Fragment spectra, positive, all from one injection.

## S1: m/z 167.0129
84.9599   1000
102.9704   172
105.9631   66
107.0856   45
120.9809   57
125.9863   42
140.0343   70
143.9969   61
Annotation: Reads as calcium adduct ion (CaC5H7N2O2+). Retention 106 s.

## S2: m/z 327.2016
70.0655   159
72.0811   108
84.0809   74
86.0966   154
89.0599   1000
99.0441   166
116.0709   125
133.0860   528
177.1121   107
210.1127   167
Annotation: By mass alone: 116.0709 C5H10NO2+, 89.0599 C4H9O2+, 86.0966 C5H12N+, 84.0809 C5H10N+, 72.0811 C4H10N+, 70.0655 C4H8N+. Candidate ion formulas, none certain: C15H27N4O4+ (score 0.10, explains 87%). Retention 112 s.

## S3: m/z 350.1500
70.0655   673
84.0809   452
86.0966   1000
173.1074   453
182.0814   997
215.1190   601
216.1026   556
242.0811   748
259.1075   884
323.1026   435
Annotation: By mass alone: 86.0966 C5H12N+, 84.0809 C5H10N+, 70.0655 C4H8N+. Candidate ion formulas, none certain: C20H20N3O3+ (score 0.47, explains 91%). Retention 109 s.

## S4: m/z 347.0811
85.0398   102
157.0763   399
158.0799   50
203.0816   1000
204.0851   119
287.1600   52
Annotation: Candidate ion formulas, none certain: C15H15N4O4S+ (score 0.60, explains 87%). The first would be C15H14N4O4S as [M+H]+. Under C15H15N4O4S+: fragment formulas: 203.0816 C11H11N2O2+, 157.0763 C10H9N2+, 85.0398 C3H5N2O+. Retention 105 s.

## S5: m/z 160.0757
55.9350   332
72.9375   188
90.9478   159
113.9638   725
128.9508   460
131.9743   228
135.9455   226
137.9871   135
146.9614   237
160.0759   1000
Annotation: Best ion formula, uncertain: C10H10NO+. Much of the strong signal is not assigned to this ion. Retention 104 s.

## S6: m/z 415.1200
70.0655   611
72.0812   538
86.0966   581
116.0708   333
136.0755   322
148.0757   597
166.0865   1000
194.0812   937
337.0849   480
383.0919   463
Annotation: Candidate ion formulas, none certain: C18H24KN4O3S+ (score 0.80, explains 100%). The first would be C18H24N4O3S as [M+K]+. Under C18H24KN4O3S+: fragment formulas: 383.0919 C17H20KN4O2S+, 194.0812 C10H12NO3+, 166.0865 C9H12NO2+, 148.0757 C9H10NO+, 136.0755 C8H10NO+, 116.0708 C5H10NO2+, 86.0966 C5H12N+, 72.0812 C4H10N+, 70.0655 C4H8N+. Retention 106 s.

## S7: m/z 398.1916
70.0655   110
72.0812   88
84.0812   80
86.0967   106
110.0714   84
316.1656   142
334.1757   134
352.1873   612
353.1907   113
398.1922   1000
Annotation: Best ion formula, uncertain: C18H28N3O7+. This scan alone may not settle the call. Retention 112 s.
Peak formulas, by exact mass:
  70.0655 C4H8N+
  72.0812 C4H10N+
  84.0812 C5H10N+
  86.0967 C5H12N+
  110.0714 C5H8N3+
  316.1656 C17H22N3O3+ (loss of CH6O4)
  334.1757 C17H24N3O4+ (loss of CH2O2 + H2O)
  352.1873 C17H26N3O5+ (loss of CH2O2)
  398.1922 C18H28N3O7+ (precursor)

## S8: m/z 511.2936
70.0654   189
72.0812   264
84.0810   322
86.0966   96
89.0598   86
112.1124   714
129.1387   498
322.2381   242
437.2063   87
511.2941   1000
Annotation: By mass alone: 129.1387 C7H17N2+, 112.1124 C7H14N+, 89.0598 C4H9O2+, 86.0966 C5H12N+, 84.0810 C5H10N+, 72.0812 C4H10N+, 70.0654 C4H8N+. Retention 105 s.

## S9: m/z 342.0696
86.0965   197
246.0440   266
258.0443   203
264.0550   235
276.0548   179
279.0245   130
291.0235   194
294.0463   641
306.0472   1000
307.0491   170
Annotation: Losses from the precursor: 2 H2O to 306.0472. By mass alone: 86.0965 C5H12N+. Retention 115 s.

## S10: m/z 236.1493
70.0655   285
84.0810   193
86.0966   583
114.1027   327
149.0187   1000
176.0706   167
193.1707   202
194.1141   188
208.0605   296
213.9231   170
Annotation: By mass alone: 86.0966 C5H12N+, 84.0810 C5H10N+, 70.0655 C4H8N+. Retention 103 s.

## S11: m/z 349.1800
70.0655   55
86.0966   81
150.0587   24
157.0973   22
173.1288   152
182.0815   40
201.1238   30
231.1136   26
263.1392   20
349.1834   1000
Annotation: By mass alone: 86.0966 C5H12N+, 70.0655 C4H8N+. Candidate ion formulas, none certain: C15H29N2O5S+ (score 0.11, explains 97%). Retention 112 s.

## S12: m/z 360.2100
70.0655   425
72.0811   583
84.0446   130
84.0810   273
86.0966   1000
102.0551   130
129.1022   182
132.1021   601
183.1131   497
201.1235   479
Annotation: [M+H]+ of C16H29N3O6; a weak lead is Glu-Val-Leu, CC(C)CC(NC(=O)C(NC(=O)C(N)CCC(=O)O)C(C)C)C(=O)O or something close to it. Retention 110 s.
Candidates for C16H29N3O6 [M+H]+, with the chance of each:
  Glu-Val-Leu, CC(C)CC(NC(=O)C(NC(=O)C(N)CCC(=O)O)C(C)C)C(=O)O (0.36)
  Glu-Val-Ile, CCC(C)C(NC(=O)C(NC(=O)C(N)CCC(=O)O)C(C)C)C(=O)O (0.05)
  something else (0.59)
Peak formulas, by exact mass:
  70.0655 C4H8N+
  72.0811 C4H10N+
  84.0446 C4H6NO+
  84.0810 C5H10N+
  86.0966 C5H12N+
  102.0551 C4H8NO2+
  129.1022 C6H13N2O+
  132.1021 C6H14NO2+
  183.1131 C9H15N2O2+
  201.1235 C9H17N2O3+

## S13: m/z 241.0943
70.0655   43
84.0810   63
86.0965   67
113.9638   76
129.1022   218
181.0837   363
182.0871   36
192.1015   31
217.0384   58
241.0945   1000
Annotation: Best ion formula, uncertain: C12H14N2NaO2+. Another ion of the same compound would help confirm this. Retention 104 s.

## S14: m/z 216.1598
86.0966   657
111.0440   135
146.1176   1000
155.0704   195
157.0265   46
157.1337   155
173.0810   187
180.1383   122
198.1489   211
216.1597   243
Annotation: C11H22NO3+; most likely C11H21NO3 as [M+H]+. No structure assigned. Retention 108 s.
Peak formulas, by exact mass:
  86.0966 C5H12N+
  111.0440 C6H7O2+
  146.1176 C7H16NO2+ (loss of C4H6O)
  180.1383 C11H18NO+ (loss of 2 H2O)
  198.1489 C11H20NO2+ (loss of H2O)
  216.1597 C11H22NO3+ (precursor)

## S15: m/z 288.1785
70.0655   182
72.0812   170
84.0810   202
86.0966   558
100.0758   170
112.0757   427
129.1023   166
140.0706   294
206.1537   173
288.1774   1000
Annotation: Candidate ion formulas, none certain: C14H26NO5+ (score 0.79, explains 88%). The first would be C14H25NO5 as [M+H]+. Under C14H26NO5+: peaks explained: 206.1537 C13H20NO+, 140.0706 C7H10NO2+, 112.0757 C6H10NO+, 100.0758 C5H10NO+, 86.0966 C5H12N+, 84.0810 C5H10N+, 72.0812 C4H10N+, 70.0655 C4H8N+. Retention 106 s.

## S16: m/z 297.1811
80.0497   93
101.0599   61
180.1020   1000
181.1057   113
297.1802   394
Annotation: Best ion formula, uncertain: C15H25N2O4+. This scan alone may not settle the call. Retention 115 s.
Peak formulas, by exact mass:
  80.0497 C5H6N+
  101.0599 C5H9O2+
  180.1020 C10H14NO2+
  297.1802 C15H25N2O4+ (precursor)

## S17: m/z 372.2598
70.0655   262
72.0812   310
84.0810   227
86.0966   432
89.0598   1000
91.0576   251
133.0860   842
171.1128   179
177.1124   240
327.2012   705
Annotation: The ion is C16H38NO8+. This scan alone may not settle the call. Retention 112 s.
Peak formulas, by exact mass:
  89.0598 C4H9O2+
  133.0860 C6H13O3+
  177.1124 C8H17O4+
  327.2012 C14H31O8+ (loss of C2H7N)

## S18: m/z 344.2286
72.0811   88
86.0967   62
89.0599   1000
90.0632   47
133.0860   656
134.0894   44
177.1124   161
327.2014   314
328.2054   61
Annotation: [M+NH4]+ of C14H30O8; best candidate, uncertain: heptaethylene glycol, OCCOCCOCCOCCOCCOCCOCCO. Likely class: Organooxygen compounds. Retention 111 s.
Candidates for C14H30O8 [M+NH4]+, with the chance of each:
  heptaethylene glycol, OCCOCCOCCOCCOCCOCCOCCO (0.70)
  something else (0.30)
Peak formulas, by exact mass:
  89.0599 C4H9O2+
  133.0860 C6H13O3+
  177.1124 C8H17O4+
  327.2014 C14H31O8+ (loss of NH3)

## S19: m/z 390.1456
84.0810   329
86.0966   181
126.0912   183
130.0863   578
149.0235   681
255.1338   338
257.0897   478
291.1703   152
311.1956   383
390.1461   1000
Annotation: By mass alone: 86.0966 C5H12N+, 84.0810 C5H10N+. Retention 107 s.

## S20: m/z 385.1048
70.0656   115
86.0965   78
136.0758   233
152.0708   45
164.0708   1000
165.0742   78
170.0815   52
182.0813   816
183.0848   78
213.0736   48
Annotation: By mass alone: 86.0965 C5H12N+, 70.0656 C4H8N+. Candidate ion formulas, none certain: C16H21N2O7S+ (score 0.12, explains 97%). Retention 102 s.

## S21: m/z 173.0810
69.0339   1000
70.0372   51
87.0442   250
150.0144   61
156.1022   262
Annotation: Best ion formula, uncertain: C8H13O4+. Retention 102 s.
Peak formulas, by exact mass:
  69.0339 C4H5O+
  87.0442 C4H7O2+ (loss of C4H6O2)

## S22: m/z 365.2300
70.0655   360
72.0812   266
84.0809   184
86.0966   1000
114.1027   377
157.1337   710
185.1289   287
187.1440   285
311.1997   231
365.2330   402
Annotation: Losses from the precursor: 3 H2O to 311.1997. By mass alone: 86.0966 C5H12N+, 84.0809 C5H10N+, 72.0812 C4H10N+, 70.0655 C4H8N+. Retention 110 s.

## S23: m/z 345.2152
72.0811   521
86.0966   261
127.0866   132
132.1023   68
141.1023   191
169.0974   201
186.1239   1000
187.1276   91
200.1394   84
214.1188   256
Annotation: C15H29N4O5+; most likely C15H28N4O5 as [M+H]+. No structure assigned. This scan alone may not settle the call. Retention 108 s.
Candidates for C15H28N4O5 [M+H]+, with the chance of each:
  Val-Asn-Ile, CCC(C)C(NC(=O)C(CC(N)=O)NC(=O)C(N)C(C)C)C(=O)O (0.13)
  Val-Asn-Leu, CC(C)CC(NC(=O)C(CC(N)=O)NC(=O)C(N)C(C)C)C(=O)O (0.10)
  something else (0.77)
Peak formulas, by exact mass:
  72.0811 C4H10N+
  86.0966 C5H12N+
  127.0866 C6H11N2O+
  132.1023 C6H14NO2+
  141.1023 C7H13N2O+
  169.0974 C8H13N2O2+
  186.1239 C8H16N3O2+
  200.1394 C9H18N3O2+
  214.1188 C9H16N3O3+

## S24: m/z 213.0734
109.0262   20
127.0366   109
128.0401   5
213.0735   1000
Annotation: C8H14NaO5+; most likely C8H14O5 as [M+Na]+. No structure assigned. Retention 103 s.
Peak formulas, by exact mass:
  109.0262 C4H6NaO2+
  127.0366 C4H8NaO3+ (loss of C4H6O2)
  213.0735 C8H14NaO5+ (precursor)

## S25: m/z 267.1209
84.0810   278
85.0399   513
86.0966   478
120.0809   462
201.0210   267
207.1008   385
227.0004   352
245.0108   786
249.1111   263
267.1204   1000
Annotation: Losses from the precursor: H2O to 249.1111, C2H4O2 to 207.1008. By mass alone: 120.0809 C8H10N+, 86.0966 C5H12N+, 85.0399 C3H5N2O+, 84.0810 C5H10N+. Retention 112 s.

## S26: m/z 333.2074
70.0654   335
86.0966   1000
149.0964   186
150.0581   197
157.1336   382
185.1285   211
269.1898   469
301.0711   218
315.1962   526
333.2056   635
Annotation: Losses from the precursor: H2O to 315.1962. By mass alone: 86.0966 C5H12N+, 70.0654 C4H8N+. Retention 113 s.

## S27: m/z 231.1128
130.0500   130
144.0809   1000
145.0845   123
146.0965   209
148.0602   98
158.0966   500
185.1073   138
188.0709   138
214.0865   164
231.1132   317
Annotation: [M+H]+ of C13H14N2O2; a weak lead is Tetrahydroharman-3-carboxylic acid, CC1NC(C(=O)O)Cc2c1[nH]c1ccccc21 or something close to it. Retention 104 s.
Candidates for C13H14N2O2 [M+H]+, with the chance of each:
  Tetrahydroharman-3-carboxylic acid, CC1NC(C(=O)O)Cc2c1[nH]c1ccccc21 (0.46)
  CC1c2c([nH]c3ccccc23)CNC1C(=O)O (0.04)
  something else (0.50)
Peak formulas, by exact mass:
  144.0809 C10H10N+ (loss of C3H5NO2)
  146.0965 C10H12N+ (loss of C3H3NO2)
  158.0966 C11H12N+ (loss of C2H3NO2)
  185.1073 C12H13N2+ (loss of CH2O2)
  188.0709 C11H10NO2+ (loss of C2H5N)
  214.0865 C13H12NO2+ (loss of NH3)
  231.1132 C13H15N2O2+ (precursor)

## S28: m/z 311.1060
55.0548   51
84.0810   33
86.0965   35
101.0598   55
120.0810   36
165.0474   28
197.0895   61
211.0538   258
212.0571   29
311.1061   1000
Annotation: Losses from the precursor: C6H10O4 to 165.0474. By mass alone: 120.0810 C8H10N+, 86.0965 C5H12N+, 84.0810 C5H10N+, 55.0548 C4H7+. Candidate ion formulas, none certain: C14H19N2O4S+ (score 0.31, explains 87%). Retention 110 s.

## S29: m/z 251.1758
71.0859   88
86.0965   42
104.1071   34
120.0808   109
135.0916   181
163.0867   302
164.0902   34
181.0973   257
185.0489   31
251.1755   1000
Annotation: C14H23N2O2+; most likely C14H22N2O2 as [M+H]+. No structure assigned. Retention 111 s.
Peak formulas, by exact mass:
  71.0859 C5H11+
  86.0965 C5H12N+
  104.1071 C5H14NO+
  120.0808 C8H10N+
  135.0916 C8H11N2+
  163.0867 C9H11N2O+ (loss of C5H12O)
  181.0973 C9H13N2O2+ (loss of C5H10)
  251.1755 C14H23N2O2+ (precursor)

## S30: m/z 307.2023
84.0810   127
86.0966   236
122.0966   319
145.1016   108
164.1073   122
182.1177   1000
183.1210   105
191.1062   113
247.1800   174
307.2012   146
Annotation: C17H27N2O3+; most likely C17H26N2O3 as [M+H]+. No structure assigned. This scan alone may not settle the call. Retention 110 s.
Peak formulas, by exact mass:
  84.0810 C5H10N+
  86.0966 C5H12N+
  122.0966 C8H12N+
  145.1016 C11H13+
  164.1073 C10H14NO+
  182.1177 C10H16NO2+
  191.1062 C12H15O2+
  247.1800 C15H23N2O+ (loss of C2H4O2)
  307.2012 C17H27N2O3+ (precursor)

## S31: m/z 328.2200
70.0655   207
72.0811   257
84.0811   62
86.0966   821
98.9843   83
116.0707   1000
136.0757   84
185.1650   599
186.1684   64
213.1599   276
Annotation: [M+H]+ of C16H29N3O4; a weak lead is Leu-Val-Pro, CC(C)CC(N)C(=O)NC(C(=O)N1CCCC1C(=O)O)C(C)C or something close to it. Likely class: Carboxylic acids and derivatives. Retention 102 s.
Candidates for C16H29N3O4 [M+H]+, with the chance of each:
  Ile-Val-Pro, CCC(C)C(N)C(=O)NC(C(=O)N1CCCC1C(=O)O)C(C)C (0.10)
  Val-Ile-Pro, CCC(C)C(NC(=O)C(N)C(C)C)C(=O)N1CCCC1C(=O)O (0.08)
  Leu-Val-Pro, CC(C)CC(N)C(=O)NC(C(=O)N1CCCC1C(=O)O)C(C)C (0.06)
  Val-Leu-Pro, CC(C)CC(NC(=O)C(N)C(C)C)C(=O)N1CCCC1C(=O)O (0.04)
  something else (0.72)
Peak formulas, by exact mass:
  70.0655 C4H8N+
  72.0811 C4H10N+
  84.0811 C5H10N+
  86.0966 C5H12N+
  116.0707 C5H10NO2+
  136.0757 C8H10NO+
  185.1650 C10H21N2O+
  213.1599 C11H21N2O2+

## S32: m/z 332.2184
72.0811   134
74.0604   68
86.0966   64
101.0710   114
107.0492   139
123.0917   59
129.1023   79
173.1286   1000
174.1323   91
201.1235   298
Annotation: C15H30N3O5+; most likely C15H29N3O5 as [M+H]+. No structure assigned. Retention 109 s.
Candidates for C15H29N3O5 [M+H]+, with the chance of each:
  Thr-Val-Leu, CC(C)CC(NC(=O)C(NC(=O)C(N)C(C)O)C(C)C)C(=O)O (0.20)
  Thr-Val-Ile, CCC(C)C(NC(=O)C(NC(=O)C(N)C(C)O)C(C)C)C(=O)O (0.14)
  something else (0.66)
Peak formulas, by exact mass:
  72.0811 C4H10N+
  74.0604 C3H8NO+
  86.0966 C5H12N+
  101.0710 C4H9N2O+
  107.0492 C7H7O+
  123.0917 C7H11N2+
  129.1023 C6H13N2O+
  173.1286 C8H17N2O2+
  201.1235 C9H17N2O3+

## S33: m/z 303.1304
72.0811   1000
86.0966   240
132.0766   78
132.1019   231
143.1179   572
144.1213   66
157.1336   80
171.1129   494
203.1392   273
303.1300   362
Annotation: Candidate ion formulas, none certain: C11H19N4O6+ (score 0.56, explains 87%). The first would be C11H18N4O6 as [M+H]+. Under C11H19N4O6+: peaks explained: 203.1392 C9H19N2O3+, 171.1129 C8H15N2O2+, 157.1336 C8H17N2O+, 143.1179 C7H15N2O+, 132.1019 C6H14NO2+, 132.0766 C4H10N3O2+, 86.0966 C5H12N+, 72.0811 C4H10N+. Retention 115 s.

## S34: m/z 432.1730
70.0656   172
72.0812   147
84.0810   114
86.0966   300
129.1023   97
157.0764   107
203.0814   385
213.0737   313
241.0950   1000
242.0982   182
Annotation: C19H27N3NaO7+; most likely C19H27N3O7 as [M+Na]+. No structure assigned. Another ion of the same compound would help confirm this. Retention 105 s.
Peak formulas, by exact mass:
  70.0656 C4H8N+
  72.0812 C4H10N+
  84.0810 C5H10N+
  86.0966 C5H12N+
  129.1023 C6H13N2O+
  157.0764 C10H9N2+
  203.0814 C11H11N2O2+
  213.0737 C8H14NaO5+
  241.0950 C12H14N2NaO2+

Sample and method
Sample origin: Rattus norvegicus
Acquired on: Q Exactive
Material: feces
Title: ONR RatStudy
